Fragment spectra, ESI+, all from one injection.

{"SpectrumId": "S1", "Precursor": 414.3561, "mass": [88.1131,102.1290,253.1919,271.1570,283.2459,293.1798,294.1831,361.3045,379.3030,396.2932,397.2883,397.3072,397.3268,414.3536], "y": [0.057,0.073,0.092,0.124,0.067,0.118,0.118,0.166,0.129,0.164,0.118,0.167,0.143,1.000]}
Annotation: Low-mass fragments fit 102.1290 C6H16N+, 88.1131 C5H14N+. No confident formula. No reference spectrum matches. Retention 1.7 min.

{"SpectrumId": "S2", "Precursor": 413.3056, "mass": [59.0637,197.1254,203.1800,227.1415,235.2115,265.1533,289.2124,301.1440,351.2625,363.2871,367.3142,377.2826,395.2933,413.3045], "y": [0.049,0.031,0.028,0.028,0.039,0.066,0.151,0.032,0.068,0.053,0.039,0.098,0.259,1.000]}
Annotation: Precursor loses H2O to 395.2933, 2 H2O to 377.2826. Main product ions: 395.2933 C27H39O2+, 377.2826 C27H37O+, 363.2871 C23H39O3+, 203.1800 C15H23+. Composition C27H41O3+; not identified further. Retention 1.5 min.

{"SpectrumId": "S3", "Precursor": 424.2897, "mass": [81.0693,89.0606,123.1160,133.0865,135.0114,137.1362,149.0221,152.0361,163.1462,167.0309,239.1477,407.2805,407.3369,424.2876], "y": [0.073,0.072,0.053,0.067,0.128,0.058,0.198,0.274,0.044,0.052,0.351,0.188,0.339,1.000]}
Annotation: Low-mass fragments fit 133.0865 C6H13O3+, 89.0606 C4H9O2+. No confident formula. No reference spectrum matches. Retention 2.0 min.

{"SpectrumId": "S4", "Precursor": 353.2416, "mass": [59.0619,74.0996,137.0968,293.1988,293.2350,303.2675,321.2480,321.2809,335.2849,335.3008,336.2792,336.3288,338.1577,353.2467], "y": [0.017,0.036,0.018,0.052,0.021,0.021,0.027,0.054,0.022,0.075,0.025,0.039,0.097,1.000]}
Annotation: Low-mass fragments fit 137.0968 C9H13O+. No confident formula. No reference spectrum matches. Retention 2.0 min.

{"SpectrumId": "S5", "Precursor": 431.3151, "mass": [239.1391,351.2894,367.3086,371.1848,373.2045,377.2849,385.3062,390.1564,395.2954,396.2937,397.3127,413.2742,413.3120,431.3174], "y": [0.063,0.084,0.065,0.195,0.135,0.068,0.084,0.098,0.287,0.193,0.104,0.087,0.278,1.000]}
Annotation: Precursor loses 2 H2O to 395.2954, 3 H2O to 377.2849. Ion formula probably C27H43O4+. Retention 1.7 min.

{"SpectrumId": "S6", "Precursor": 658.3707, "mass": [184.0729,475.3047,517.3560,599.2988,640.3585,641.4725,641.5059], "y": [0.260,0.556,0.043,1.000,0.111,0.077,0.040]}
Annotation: Precursor loses H2O to 640.3585, C3H9N to 599.2988. Main product ions: 640.3585 C31H56NNaO9P+, 599.2988 C28H49NaO10P+. Ion formula probably C31H58NNaO10P+. Retention 1.7 min.

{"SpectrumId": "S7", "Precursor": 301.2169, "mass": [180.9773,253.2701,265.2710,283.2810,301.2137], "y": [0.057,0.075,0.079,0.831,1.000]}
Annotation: Ion formula probably C20H29O2+. This ion alone may not settle the call. Retention 1.7 min.

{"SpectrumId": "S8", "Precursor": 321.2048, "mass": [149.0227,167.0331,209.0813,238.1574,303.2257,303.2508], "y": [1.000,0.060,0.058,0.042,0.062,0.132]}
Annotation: Ranked ion formulas (unconfirmed): C19H29O4+ 0.45. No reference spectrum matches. Retention 1.9 min.

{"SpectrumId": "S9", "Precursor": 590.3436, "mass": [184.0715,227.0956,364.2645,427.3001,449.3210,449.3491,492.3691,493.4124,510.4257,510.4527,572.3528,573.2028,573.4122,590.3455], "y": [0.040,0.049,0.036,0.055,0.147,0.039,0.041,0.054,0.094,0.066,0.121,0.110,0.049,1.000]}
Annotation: Precursor loses H3PO4 to 492.3691, C2H8NO4P to 449.3210. Composition C27H54NNaO9P+; not identified further. This ion alone may not settle the call. Retention 1.7 min.

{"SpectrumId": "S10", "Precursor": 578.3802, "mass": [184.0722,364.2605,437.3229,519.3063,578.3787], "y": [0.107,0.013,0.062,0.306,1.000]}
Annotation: Precursor loses C3H9N to 519.3063. Fragment formulas: 519.3063 C26H48O8P+, 437.3229 C26H45O5+, 364.2605 C18H39NO4P+, 184.0722 C5H15NO4P+. A weak lead: PC 21:1, C29H56NO8P, [M+H]+. Retention 2.0 min.

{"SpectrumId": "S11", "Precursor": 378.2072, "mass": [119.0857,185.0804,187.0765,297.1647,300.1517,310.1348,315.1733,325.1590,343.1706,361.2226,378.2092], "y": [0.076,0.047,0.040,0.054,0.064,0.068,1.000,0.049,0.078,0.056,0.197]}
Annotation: Low-mass fragments fit 119.0857 C9H11+. Ranked ion formulas (unconfirmed): C24H28NO3+ 0.74. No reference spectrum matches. Retention 1.2 min.

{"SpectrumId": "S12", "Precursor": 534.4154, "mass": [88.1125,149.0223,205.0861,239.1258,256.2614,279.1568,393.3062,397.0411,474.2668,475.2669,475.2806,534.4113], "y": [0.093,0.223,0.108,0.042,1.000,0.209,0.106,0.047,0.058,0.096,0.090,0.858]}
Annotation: Low-mass fragments fit 88.1125 C5H14N+. Ranked ion formulas (unconfirmed): C32H56NO5+ 0.53. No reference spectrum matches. Retention 2.0 min.

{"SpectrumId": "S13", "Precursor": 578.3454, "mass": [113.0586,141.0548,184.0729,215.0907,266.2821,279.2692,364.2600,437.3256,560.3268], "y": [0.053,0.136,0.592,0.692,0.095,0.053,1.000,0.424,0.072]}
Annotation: Precursor loses C2H8NO4P to 437.3256. Ranked ion formulas (unconfirmed): C28H53NO9P+ 0.46. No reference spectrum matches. Retention 2.2 min.

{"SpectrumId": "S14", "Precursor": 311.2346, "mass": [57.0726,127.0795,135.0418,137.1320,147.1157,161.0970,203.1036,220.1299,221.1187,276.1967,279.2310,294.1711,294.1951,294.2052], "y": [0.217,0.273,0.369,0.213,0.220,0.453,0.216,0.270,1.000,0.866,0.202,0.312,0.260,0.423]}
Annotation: Composition C20H32NaO+; not identified further. This ion alone may not settle the call. Retention 2.0 min.

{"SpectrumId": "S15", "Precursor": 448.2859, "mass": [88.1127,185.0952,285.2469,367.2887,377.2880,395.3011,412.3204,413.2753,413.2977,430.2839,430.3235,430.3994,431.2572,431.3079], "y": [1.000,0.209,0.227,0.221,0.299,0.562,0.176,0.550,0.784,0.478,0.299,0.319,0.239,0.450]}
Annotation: Precursor loses NH3 to 431.2572. Low-mass fragments fit 88.1127 C5H14N+. No confident formula. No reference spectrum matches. Retention 1.2 min.

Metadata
Organism or sample type: Mus musculus
Study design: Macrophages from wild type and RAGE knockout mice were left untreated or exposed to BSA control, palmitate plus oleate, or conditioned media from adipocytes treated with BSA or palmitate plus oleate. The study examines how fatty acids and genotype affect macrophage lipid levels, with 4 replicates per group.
This injection: method: QTOF positive mode; genotype: RAGE knockout; material: macrophages
Dataset: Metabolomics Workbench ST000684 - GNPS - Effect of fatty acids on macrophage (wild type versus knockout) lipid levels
Keywords: Metabolomics Workbench, ST000684, MS analysis
